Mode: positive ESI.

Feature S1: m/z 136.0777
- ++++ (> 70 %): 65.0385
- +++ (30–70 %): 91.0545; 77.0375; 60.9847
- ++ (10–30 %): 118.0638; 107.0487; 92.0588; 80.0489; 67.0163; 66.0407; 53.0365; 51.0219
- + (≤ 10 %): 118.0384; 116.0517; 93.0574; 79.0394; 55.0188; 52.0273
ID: By mass alone: 91.0545 C7H7+, 55.0188 C3H3O+. Often a marker: 91.0545 (benzyl or tropylium); isomers are possible. Retention 54 s.

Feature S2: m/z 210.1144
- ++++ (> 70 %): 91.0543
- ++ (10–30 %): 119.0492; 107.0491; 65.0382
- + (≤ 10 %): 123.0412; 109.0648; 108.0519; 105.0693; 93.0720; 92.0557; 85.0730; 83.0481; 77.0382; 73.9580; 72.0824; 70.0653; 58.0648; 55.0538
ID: Candidate ion formulas, none certain: C8H20NO3S+ (score 0.18, explains 63%). By mass alone: 91.0543 C7H7+, 70.0653 C4H8N+. Often a marker: 91.0543 (benzyl or tropylium); isomers are possible. Retention 57 s.

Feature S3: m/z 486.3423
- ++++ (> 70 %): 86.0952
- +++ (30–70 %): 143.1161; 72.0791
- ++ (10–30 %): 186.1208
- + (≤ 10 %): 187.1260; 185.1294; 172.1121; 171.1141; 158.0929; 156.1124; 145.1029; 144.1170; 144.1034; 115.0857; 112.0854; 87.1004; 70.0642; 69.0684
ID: By mass alone: 86.0952 C5H12N+, 70.0642 C4H8N+. Often a marker: 86.0952 (leucine or isoleucine immonium); isomers are possible. Retention 56 s.

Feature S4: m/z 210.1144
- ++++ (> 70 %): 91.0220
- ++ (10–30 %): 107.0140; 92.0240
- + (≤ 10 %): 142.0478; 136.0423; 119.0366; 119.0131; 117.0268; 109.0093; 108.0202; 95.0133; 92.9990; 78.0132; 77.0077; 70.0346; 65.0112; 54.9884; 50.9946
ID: Candidate ion formulas, none certain: C8H20NO3S+ (score 0.39, explains 57%). By mass alone: 95.0133 C5H3O2+. Retention 82 s.

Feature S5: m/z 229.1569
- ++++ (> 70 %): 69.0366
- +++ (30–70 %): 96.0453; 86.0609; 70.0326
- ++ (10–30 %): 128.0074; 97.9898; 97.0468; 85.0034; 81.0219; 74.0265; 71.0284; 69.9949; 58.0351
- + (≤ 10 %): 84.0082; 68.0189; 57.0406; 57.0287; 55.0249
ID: By mass alone: 96.0453 C5H6NO+, 86.0609 C4H8NO+, 84.0082 C3H2NO2+. Retention 84 s.

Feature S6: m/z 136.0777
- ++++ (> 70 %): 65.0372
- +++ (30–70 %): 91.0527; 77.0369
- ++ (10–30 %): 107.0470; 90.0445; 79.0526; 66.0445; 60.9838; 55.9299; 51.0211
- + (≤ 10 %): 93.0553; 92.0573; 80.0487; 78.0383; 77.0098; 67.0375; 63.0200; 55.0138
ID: Unknown. Retention 87 s.

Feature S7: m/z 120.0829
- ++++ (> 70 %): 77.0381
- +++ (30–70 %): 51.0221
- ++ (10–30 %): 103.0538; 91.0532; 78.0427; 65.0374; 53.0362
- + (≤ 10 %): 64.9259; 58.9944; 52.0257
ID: Tentative composition C5H14NS+. The call may need more than this one scan. Some main peaks are unassigned, so the spectrum may be mixed. Retention 77 s.

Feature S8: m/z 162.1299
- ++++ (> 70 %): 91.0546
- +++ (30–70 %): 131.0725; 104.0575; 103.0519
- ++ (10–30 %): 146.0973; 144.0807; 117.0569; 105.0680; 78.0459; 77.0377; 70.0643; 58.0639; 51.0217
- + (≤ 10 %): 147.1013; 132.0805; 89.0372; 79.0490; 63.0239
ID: By mass alone: 146.0973 C10H12N+, 91.0546 C7H7+, 63.0239 C5H3+, 58.0639 C3H8N+. Often a marker: 91.0546 (benzyl or tropylium); isomers are possible. Retention 51 s.

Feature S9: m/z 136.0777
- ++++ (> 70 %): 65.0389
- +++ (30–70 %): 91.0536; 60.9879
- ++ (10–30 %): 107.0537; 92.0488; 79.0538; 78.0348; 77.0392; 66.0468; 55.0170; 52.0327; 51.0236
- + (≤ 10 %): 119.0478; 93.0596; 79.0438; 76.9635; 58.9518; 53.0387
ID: By mass alone: 78.0348 C5H4N+, 77.0392 C6H5+, 65.0389 C5H5+, 53.0387 C4H5+, 51.0236 C4H3+. Retention 58 s.

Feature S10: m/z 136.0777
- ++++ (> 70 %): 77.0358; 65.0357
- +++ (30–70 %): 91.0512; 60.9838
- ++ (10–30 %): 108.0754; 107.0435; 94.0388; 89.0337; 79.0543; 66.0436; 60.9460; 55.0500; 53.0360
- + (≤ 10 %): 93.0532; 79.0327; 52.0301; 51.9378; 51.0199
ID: By mass alone: 79.0543 C6H7+. Retention 71 s.

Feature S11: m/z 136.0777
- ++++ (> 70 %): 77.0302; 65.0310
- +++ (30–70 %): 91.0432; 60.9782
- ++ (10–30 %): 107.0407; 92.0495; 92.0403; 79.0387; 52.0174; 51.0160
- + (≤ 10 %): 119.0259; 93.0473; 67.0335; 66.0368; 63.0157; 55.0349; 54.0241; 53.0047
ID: No annotation. Retention 81 s.

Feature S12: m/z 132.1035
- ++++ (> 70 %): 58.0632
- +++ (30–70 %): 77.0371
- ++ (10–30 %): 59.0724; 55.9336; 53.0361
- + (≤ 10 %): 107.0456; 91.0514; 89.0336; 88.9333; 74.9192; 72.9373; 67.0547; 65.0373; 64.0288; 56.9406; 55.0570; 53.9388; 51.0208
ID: Ion C6H14NO2+, likely [M+H]+ of C6H13NO2; structure open. Some main peaks are unassigned, so the spectrum may be mixed. Retention 56 s.

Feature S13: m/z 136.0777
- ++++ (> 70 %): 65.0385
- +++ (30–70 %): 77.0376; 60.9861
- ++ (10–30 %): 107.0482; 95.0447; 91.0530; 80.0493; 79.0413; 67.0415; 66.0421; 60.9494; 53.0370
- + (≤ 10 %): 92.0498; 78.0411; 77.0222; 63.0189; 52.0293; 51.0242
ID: By mass alone: 92.0498 C6H6N+, 51.0242 C4H3+. Retention 55 s.

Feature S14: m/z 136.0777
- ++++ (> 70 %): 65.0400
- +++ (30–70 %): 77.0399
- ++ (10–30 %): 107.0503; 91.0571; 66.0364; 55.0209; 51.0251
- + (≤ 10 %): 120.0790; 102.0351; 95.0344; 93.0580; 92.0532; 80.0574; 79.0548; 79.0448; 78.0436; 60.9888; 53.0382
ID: Mass differences fit CH3NO to 91.0571. By mass alone: 79.0548 C6H7+, 65.0400 C5H5+. Retention 73 s.

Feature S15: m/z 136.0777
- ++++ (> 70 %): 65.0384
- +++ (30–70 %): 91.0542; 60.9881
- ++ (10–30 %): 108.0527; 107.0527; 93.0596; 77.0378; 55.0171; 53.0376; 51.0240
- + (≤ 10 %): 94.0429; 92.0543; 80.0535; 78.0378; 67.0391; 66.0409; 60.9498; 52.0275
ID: By mass alone: 51.0240 C4H3+. Retention 57 s.

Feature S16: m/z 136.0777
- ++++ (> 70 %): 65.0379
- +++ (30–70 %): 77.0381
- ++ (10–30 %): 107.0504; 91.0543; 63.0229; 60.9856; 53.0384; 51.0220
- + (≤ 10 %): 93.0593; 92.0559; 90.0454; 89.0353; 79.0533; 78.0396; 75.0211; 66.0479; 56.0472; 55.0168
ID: By mass alone: 91.0543 C7H7+, 63.0229 C5H3+. Often a marker: 91.0543 (benzyl or tropylium); isomers are possible. Retention 52 s.

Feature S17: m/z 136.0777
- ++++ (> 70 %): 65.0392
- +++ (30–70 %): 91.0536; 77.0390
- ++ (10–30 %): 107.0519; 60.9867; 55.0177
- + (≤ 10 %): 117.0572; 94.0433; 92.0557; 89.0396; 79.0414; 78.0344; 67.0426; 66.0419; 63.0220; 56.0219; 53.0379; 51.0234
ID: By mass alone: 78.0344 C5H4N+, 77.0390 C6H5+, 65.0392 C5H5+, 51.0234 C4H3+. Retention 71 s.

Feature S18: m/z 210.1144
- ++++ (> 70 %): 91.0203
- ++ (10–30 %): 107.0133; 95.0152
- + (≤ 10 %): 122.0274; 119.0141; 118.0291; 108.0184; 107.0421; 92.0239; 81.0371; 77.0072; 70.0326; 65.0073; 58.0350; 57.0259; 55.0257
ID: Candidate ion formulas, none certain: C8H20NO3S+ (score 0.28, explains 40%). Retention 82 s.

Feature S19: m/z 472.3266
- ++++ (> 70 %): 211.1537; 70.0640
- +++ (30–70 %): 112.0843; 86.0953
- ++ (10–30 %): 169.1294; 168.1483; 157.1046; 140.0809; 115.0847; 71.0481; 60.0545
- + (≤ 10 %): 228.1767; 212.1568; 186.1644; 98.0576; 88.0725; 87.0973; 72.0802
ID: By mass alone: 86.0953 C5H12N+, 72.0802 C4H10N+, 70.0640 C4H8N+. Often a marker: 86.0953 (leucine or isoleucine immonium), 70.0640 (proline immonium); isomers are possible. Retention 52 s.

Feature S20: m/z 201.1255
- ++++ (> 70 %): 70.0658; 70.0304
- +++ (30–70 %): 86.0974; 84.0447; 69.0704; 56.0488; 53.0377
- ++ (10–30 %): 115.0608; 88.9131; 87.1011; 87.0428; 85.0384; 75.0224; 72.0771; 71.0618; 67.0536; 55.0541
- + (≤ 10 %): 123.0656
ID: By mass alone: 86.0974 C5H12N+, 84.0447 C4H6NO+, 71.0618 C3H7N2+, 70.0658 C4H8N+, 69.0704 C5H9+, 55.0541 C4H7+. Often a marker: 86.0974 (leucine or isoleucine immonium), 84.0447 (glutamate or glutamine fragment), 70.0658 (proline immonium); isomers are possible. Retention 67 s.

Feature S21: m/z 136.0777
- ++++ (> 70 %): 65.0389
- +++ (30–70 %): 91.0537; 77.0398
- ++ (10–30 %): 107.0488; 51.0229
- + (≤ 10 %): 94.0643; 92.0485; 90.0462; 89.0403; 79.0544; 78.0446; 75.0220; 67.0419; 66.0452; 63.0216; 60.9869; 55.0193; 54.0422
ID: By mass alone: 79.0544 C6H7+, 65.0389 C5H5+. Retention 73 s.

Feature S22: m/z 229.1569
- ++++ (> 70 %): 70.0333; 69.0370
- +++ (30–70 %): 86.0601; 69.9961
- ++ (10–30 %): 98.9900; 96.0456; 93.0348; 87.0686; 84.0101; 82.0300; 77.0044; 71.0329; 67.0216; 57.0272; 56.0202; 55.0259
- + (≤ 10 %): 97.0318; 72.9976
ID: By mass alone: 96.0456 C5H6NO+, 86.0601 C4H8NO+, 82.0300 C4H4NO+. Retention 84 s.

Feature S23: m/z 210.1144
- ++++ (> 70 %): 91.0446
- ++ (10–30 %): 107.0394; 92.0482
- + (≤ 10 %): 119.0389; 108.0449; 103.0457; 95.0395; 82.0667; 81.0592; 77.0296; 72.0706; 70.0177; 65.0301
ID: Candidate ion formulas, none certain: C8H20NO3S+ (score 0.44, explains 71%). Retention 80 s.

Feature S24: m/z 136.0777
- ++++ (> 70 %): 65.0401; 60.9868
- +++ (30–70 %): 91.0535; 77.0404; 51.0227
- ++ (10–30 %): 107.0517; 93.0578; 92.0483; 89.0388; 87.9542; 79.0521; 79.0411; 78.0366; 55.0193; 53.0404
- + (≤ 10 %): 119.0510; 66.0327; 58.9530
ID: By mass alone: 89.0388 C7H5+. Retention 58 s.

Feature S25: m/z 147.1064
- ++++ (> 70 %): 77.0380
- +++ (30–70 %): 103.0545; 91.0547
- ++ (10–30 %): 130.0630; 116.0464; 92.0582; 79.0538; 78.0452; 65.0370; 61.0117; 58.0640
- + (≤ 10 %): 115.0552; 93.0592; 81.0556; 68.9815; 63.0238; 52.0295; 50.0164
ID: By mass alone: 103.0545 C8H7+, 91.0547 C7H7+. Often a marker: 91.0547 (benzyl or tropylium); isomers are possible. Retention 51 s.

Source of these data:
Source given for the study: Marine sponges, algae and tunicates
Study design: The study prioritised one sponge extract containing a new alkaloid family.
Material: marine sponge n-BuOH extract
Extract: n-BuOH partition of EtOH extract
Method: UPLC-QTOF MS/MS, Agilent 6545
Project: Marine Specimens Lab
